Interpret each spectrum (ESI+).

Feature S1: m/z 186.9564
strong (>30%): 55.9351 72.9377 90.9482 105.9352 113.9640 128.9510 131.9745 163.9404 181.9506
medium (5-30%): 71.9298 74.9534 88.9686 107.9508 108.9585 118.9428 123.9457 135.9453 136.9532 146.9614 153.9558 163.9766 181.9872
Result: Likely inorganic or metal-containing ion. It comes off at 0.4 min.

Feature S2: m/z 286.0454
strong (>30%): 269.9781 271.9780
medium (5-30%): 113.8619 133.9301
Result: Likely inorganic or metal-containing ion. It comes off at 0.3 min.

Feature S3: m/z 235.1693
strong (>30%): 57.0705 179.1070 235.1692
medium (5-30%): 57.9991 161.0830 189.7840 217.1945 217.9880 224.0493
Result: [M+H]+ of C15H22O2; best candidate, uncertain: 3,5-Ditert-butyl-4-hydroxybenzaldehyde, CC(C)(C)c1cc(C=O)cc(C(C)(C)C)c1O. It comes off at 0.2 min.
Structure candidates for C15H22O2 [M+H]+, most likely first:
  3,5-Ditert-butyl-4-hydroxybenzaldehyde, CC(C)(C)c1cc(C=O)cc(C(C)(C)C)c1O 61%
  3,5-Di-tert-butylsalicylaldehyde, CC(C)(C)c1cc(C=O)c(O)c(C(C)(C)C)c1 9%
  6-tert-butyl-2,2-dimethyl-3,4-dihydrochromen-7-ol, CC1(C)CCc2cc(C(C)(C)C)c(O)cc2O1 4%
  not listed 26%
Peak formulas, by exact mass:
  235.1692 precursor
  179.1070 C11H15O2+ loss of C4H8
  57.0705 C4H9+

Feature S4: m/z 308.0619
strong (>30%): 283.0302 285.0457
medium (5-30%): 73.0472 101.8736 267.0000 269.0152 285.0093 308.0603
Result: Likely metal adduct ion. It comes off at 0.1 min.

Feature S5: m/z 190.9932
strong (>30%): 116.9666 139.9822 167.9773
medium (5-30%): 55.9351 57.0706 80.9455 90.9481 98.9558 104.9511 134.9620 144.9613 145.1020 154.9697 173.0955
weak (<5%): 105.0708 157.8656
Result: Likely inorganic or metal-containing ion. It comes off at 0.4 min.

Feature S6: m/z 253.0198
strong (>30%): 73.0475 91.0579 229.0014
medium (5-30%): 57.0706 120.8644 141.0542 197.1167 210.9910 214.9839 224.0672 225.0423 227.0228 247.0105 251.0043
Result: Reads as iron adduct ion (FeC7H17O4S+). It comes off at 0.3 min.

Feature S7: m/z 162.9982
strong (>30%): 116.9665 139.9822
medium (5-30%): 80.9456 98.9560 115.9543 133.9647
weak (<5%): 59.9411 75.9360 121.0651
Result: Likely inorganic or metal-containing ion. It comes off at 0.5 min.

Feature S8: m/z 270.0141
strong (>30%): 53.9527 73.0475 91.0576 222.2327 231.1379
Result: Likely siloxane background ion. A better scan would help confirm this. It comes off at 0.1 min.

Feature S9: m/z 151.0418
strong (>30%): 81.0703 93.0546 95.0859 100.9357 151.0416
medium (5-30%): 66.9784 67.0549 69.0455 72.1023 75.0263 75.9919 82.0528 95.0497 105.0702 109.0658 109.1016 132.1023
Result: Fragments with one fitting formula: 93.0546 C3H9O3+. It comes off at 0.3 min.

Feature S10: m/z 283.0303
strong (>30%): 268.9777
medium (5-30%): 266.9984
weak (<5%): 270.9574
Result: Likely inorganic or metal-containing ion. It comes off at 0.1 min.

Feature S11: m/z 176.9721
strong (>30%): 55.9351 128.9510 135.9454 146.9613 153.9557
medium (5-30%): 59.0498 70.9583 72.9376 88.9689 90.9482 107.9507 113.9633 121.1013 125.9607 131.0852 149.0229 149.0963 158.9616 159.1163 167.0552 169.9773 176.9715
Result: Likely inorganic or metal-containing ion. It comes off at 0.4 min.

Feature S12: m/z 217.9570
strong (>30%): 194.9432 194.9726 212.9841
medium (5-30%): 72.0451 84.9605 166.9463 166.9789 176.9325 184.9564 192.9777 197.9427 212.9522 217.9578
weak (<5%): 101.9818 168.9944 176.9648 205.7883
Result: Likely inorganic or metal-containing ion. It comes off at 0.5 min.

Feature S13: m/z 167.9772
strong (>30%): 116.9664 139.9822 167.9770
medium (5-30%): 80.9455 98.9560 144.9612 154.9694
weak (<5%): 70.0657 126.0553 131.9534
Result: Likely inorganic or metal-containing ion. It comes off at 0.3 min.

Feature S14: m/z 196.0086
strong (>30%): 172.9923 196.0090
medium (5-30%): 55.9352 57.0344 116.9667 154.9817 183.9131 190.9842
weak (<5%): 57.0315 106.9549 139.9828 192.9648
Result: Likely inorganic or metal-containing ion. It comes off at 0.4 min.

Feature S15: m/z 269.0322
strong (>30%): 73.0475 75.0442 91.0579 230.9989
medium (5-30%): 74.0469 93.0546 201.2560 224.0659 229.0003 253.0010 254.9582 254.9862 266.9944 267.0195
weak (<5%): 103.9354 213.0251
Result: Fragments with one fitting formula: 93.0546 C3H9O3+, 75.0442 C3H7O2+. It comes off at 0.2 min.

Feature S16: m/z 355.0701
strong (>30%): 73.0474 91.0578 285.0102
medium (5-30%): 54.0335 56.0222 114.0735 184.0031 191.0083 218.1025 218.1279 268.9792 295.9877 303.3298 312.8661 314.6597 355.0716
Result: Likely siloxane background ion. It comes off at 0.4 min.

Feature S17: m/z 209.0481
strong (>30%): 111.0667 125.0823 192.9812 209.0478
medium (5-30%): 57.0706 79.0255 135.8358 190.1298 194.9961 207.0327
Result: Likely metal adduct ion. A better scan would help confirm this. It comes off at 0.2 min.

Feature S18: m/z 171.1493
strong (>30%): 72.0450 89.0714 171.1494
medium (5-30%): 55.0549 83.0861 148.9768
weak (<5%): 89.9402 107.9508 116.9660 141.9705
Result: Ion C9H19N2O+, likely [M+H]+ of C9H18N2O; structure open. It comes off at 0.3 min.
Structure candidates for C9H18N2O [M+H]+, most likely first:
  3-Cyclohexyl-1,1-dimethylurea, CN(C)C(=O)NC1CCCCC1 14%
  not listed 86%
Peak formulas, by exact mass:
  171.1494 precursor
  89.0714 C3H9N2O+ loss of C6H10
  83.0861 C6H11+ loss of C3H8N2O
  72.0450 C3H6NO+ loss of C6H13N
  55.0549 C4H7+

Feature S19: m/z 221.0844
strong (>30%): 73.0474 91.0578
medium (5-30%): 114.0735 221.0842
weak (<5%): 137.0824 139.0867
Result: Likely metal adduct ion. It comes off at 0.1 min.

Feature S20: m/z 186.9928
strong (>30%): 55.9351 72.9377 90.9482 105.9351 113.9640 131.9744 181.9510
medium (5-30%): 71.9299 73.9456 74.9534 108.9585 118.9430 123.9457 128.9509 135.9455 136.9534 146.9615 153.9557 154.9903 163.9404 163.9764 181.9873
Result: Likely inorganic or metal-containing ion. It comes off at 0.3 min.

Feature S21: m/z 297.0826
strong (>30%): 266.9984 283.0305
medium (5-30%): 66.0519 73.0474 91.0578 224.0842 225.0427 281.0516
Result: Reads as iron adduct ion (FeC10H25O4S+). It comes off at 0.5 min.

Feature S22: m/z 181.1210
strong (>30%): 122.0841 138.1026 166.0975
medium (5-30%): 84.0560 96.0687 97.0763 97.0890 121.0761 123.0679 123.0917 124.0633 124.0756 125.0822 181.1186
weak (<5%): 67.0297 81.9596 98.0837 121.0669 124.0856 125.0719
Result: Fragments with one fitting formula: 166.0975 C8H12N3O+, 138.1026 C7H12N3+, 125.0822 C5H9N4+, 124.0756 C7H10NO+, 123.0917 C7H11N2+, 121.0761 C7H9N2+, 84.0560 C3H6N3+. It comes off at 0.2 min.

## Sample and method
Mass spectrometer: Q Exactive HF
Method: LC-MS/MS positive mode, Q Exactive HF
Run type: blank
Project: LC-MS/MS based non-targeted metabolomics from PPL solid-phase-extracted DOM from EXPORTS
Keywords: DOM, LC-MS/MS
